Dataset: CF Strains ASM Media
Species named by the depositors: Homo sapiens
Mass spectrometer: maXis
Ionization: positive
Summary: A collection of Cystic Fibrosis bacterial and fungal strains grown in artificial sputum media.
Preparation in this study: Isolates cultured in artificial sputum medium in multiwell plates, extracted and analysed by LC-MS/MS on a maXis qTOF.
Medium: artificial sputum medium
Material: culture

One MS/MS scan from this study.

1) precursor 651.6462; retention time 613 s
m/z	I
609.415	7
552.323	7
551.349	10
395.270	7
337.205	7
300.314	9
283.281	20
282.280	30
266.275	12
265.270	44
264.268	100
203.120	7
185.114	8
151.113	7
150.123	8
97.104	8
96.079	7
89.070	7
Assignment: Tentatively the lipid Cer 42:1;O2 (C42H83NO3, [M+H]+). What was isolated is the M+1 isotope of that ion.
